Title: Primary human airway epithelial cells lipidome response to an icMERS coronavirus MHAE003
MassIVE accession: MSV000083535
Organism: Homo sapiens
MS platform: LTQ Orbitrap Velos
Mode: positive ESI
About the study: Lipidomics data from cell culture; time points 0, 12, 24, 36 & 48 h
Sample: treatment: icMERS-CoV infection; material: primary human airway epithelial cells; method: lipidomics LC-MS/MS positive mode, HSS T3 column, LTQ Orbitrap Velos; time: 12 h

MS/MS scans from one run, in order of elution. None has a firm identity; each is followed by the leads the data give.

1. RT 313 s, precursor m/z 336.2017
HIGH, >30% at m/z 136.0521 [C8H8O2+•]	140.1432	319.1840.
MID, 5-30% at m/z 97.0654 [C6H9O+]	99.0439 [C5H7O2+]	113.0600 [C6H9O2+]	123.0817	123.1167 [C9H15+]	124.1123	318.1652.
ID: Tentative composition C15H30NO7+. The call may need more than this one scan. (p = 0.72)

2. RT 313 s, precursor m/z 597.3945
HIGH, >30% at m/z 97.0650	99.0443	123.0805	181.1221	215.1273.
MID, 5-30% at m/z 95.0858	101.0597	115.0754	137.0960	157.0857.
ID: Small ions: 95.0858 C7H11+. Tentative formulas, best first: C40H53O4+ (97% of fragment height). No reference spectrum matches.

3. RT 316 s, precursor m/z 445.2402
HIGH, >30% at m/z 253.1411 [C12H22NaO4+ loss of C8H16O5]	445.2396 [C20H38NaO9+ precursor].
MID, 5-30% at m/z 181.0834 [C8H14NaO3+]	183.0626 [C7H12NaO4+]	195.0988 [C9H16NaO3+]	237.1459 [C12H22NaO3+]	313.1622 [C14H26NaO6+ loss of C6H12O3]	313.1982 [C15H30NaO5+ loss of C5H8O4]	371.2076 [C19H31O7+ loss of CH7NaO2]	385.2556.
ID: Tentative composition C20H38NaO9+. (p = 0.69)

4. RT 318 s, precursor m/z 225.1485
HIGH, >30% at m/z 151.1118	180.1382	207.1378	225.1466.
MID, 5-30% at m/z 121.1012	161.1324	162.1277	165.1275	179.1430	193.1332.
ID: Losses from the precursor: H2O to 207.1378, CH2O2 to 179.1430, C2H4O2 to 165.1275, CH2O2 + H2O to 161.1324. Small ions: 162.1277 C11H16N+, 161.1324 C12H17+, 121.1012 C9H13+. No confident formula. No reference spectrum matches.

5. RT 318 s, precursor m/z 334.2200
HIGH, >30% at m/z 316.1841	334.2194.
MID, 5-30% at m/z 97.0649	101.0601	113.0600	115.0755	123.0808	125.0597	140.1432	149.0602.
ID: Small ions: 140.1432 C9H18N+, 123.0808 C8H11O+, 101.0601 C5H9O2+. No confident formula. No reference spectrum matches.

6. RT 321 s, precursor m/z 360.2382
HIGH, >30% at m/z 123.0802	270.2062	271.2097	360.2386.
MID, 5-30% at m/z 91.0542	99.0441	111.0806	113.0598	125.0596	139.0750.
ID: Small ions: 91.0542 C7H7+. Commonly read as 91.0542 (benzyl or tropylium), though other structures fit. No confident formula. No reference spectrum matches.

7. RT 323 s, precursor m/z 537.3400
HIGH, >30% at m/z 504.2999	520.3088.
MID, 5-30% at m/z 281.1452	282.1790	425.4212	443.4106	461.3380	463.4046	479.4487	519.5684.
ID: Reads as siloxane background ion. A better scan would help confirm this. (p = 0.93)

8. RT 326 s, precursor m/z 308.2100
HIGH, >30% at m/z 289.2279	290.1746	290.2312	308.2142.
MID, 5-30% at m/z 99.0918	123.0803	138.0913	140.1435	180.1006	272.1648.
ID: Small ions: 140.1435 C9H18N+, 99.0918 C5H11N2+. No confident formula. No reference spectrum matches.

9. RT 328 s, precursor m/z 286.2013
HIGH, >30% at m/z 101.0599 [C5H9O2+ loss of C10H19NO2]	113.0597 [C6H9O2+ loss of C9H19NO2]	123.0804 [C8H11O+ loss of C7H17NO3]	140.1069 [C8H14NO+ loss of C7H14O3]	140.1432 [C9H18N+ loss of C6H10O4]	141.0544 [C7H9O3+ loss of C8H19NO]	240.1677	268.1615.
MID, 5-30% at m/z 169.1225 [C10H17O2+ loss of C5H11NO2]	184.0688.
ID: Tentative composition C15H28NO4+. A better scan would help confirm this. (p = 0.78)

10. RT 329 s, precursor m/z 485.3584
HIGH, >30% at m/z 102.0915 [C5H12NO+]	485.3582 [C26H49N2O6+ precursor].
MID, 5-30% at m/z 184.1694 [C11H22NO+ from *C1CC(C)(C)N(CCO)C(C)(C)C1]	302.1964 [C15H28NO5+ from *OC(=O)CCC(=O)OC1CC(C)(C)N(CCO)C(C)(C)C1].
LOW, <5% at m/z 103.0947	123.1169 [C9H15+]	128.1071 [C7H14NO+]	303.1998	424.3065 [C24H42NO5+ loss of C2H7NO].
ID: Likely CC1(C)CC(OC(=O)CCC(=O)OC2CC(C)(C)N(CCO)C(C)(C)C2)CC(C)(C)N1CCO (C26H48N2O6, [M+H]+). Likely class: Piperidines. (p = 0.71).
Candidates for C26H48N2O6 [M+H]+, with the chance of each: CC1(C)CC(OC(=O)CCC(=O)OC2CC(C)(C)N(CCO)C(C)(C)C2)CC(C)(C)N1CCO, p=71%; CCON1C(C)(C)CC(OC(=O)CCC(=O)OC2CC(C)(C)N(OCC)C(C)(C)C2)CC1(C)C, p=4%; none of these, p=25%

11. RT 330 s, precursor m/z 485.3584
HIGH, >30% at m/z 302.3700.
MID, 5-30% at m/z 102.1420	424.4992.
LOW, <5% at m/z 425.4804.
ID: Ion formula C26H49N2O6+; adduct and structure open. A better scan would help confirm this. Much of the strong signal is not assigned to this ion.

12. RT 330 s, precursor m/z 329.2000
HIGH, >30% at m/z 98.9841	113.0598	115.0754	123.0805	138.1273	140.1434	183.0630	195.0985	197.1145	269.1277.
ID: Small ions: 140.1434 C9H18N+, 138.1273 C9H16N+. No confident formula. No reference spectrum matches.

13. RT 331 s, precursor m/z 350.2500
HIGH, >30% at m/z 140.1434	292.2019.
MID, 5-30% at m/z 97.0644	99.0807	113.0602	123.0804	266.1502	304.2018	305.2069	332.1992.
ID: Small ions: 140.1434 C9H18N+, 113.0602 C6H9O2+. No confident formula. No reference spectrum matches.

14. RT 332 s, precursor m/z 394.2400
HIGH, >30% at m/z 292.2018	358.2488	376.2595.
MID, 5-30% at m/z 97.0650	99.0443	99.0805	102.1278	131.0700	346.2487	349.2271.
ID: Small ions: 102.1278 C6H16N+. No confident formula. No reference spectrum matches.

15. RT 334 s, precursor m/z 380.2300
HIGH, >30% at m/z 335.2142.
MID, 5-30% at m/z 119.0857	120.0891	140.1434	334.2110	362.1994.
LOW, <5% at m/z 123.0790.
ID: Small ions: 140.1434 C9H18N+, 119.0857 C9H11+. No confident formula. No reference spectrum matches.

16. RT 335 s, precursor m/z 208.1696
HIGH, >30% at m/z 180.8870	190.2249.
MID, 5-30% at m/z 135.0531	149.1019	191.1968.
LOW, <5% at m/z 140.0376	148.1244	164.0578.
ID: Ion formula C13H22NO+; adduct and structure open. A better scan would help confirm this. Much of the strong signal is not assigned to this ion.

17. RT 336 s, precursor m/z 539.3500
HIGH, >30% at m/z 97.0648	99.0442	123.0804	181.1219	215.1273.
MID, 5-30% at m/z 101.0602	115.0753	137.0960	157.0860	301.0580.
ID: Small ions: 101.0602 C5H9O2+. Tentative formulas, best first: C29H51N2O5S+ (82% of fragment height). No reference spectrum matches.

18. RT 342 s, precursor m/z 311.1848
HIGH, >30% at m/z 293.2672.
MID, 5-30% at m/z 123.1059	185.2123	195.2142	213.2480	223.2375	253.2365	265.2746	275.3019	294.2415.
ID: Tentative composition C17H27O5+. A better scan would help confirm this. Much of the strong signal is not assigned to this ion.

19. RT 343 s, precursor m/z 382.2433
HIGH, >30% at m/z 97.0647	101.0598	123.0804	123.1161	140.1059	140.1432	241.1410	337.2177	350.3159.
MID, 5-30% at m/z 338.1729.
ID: Small ions: 140.1432 C9H18N+. No confident formula. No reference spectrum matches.

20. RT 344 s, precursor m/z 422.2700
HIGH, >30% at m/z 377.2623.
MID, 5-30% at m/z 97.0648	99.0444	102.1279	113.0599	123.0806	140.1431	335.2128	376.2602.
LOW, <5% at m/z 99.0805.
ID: Small ions: 140.1431 C9H18N+, 102.1279 C6H16N+, 99.0444 C5H7O2+. No confident formula. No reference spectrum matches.

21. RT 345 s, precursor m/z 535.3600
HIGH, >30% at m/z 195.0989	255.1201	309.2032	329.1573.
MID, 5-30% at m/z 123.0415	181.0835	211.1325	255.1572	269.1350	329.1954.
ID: No confident formula. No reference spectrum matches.

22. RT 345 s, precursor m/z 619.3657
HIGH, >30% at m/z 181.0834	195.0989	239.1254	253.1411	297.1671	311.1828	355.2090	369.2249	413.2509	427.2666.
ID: No confident formula. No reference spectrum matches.

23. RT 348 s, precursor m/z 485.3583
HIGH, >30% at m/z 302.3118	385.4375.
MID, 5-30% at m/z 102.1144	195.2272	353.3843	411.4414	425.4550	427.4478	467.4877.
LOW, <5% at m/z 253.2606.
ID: Ion formula C26H49N2O6+; adduct and structure open. A better scan would help confirm this.

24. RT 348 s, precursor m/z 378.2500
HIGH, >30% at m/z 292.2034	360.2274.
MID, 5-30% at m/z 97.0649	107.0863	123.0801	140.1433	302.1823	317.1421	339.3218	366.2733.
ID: Small ions: 140.1433 C9H18N+, 107.0863 C8H11+. No confident formula. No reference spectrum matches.

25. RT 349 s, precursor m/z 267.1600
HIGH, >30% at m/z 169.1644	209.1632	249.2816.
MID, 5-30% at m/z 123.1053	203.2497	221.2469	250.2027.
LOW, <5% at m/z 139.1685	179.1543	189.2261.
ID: Ion formula C15H23O4+; adduct and structure open. A better scan would help confirm this. Much of the strong signal is not assigned to this ion.

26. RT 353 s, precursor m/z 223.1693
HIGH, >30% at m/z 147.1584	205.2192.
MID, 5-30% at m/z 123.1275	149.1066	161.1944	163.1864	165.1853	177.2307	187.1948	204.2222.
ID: Tentative composition C14H23O2+. A better scan would help confirm this. Much of the strong signal is not assigned to this ion.

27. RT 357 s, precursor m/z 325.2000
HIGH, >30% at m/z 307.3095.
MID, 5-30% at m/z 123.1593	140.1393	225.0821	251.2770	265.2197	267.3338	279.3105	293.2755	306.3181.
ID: Ion formula C18H29O5+; adduct and structure open. A better scan would help confirm this. Much of the strong signal is not assigned to this ion.

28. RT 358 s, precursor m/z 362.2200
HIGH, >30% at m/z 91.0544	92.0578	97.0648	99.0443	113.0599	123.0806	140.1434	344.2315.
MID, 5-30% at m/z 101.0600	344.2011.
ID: Small ions: 140.1434 C9H18N+, 91.0544 C7H7+. Commonly read as 91.0544 (benzyl or tropylium), though other structures fit. No confident formula. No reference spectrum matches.

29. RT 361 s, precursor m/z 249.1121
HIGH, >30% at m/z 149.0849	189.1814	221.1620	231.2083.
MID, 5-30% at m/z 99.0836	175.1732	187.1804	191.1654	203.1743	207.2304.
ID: Ion formula C14H17O4+; adduct and structure open. A better scan would help confirm this. Much of the strong signal is not assigned to this ion.

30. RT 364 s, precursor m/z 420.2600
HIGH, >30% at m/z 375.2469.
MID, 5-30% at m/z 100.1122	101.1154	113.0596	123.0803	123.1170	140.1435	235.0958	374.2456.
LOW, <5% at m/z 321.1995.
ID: Small ions: 140.1435 C9H18N+, 123.1170 C9H15+, 100.1122 C6H14N+. No confident formula. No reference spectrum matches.

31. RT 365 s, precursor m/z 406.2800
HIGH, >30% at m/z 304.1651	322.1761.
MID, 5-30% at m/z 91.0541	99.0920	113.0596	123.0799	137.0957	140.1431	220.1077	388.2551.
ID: Small ions: 140.1431 C9H18N+, 99.0920 C5H11N2+, 91.0541 C7H7+. No confident formula. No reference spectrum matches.

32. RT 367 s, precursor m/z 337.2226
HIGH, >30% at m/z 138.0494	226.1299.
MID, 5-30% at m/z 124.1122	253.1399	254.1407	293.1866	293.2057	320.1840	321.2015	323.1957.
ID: Small ions: 124.1122 C8H14N+. No confident formula. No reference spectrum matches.

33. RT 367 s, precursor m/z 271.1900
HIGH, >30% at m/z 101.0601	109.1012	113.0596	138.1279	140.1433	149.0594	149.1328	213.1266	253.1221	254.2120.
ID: Ion formula C15H27O4+; adduct and structure open. This ion alone may not settle the call.

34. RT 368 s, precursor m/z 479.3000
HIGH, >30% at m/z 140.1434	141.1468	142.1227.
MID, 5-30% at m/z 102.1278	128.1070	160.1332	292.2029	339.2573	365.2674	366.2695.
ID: Small ions: 140.1434 C9H18N+, 102.1278 C6H16N+. No confident formula. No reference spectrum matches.
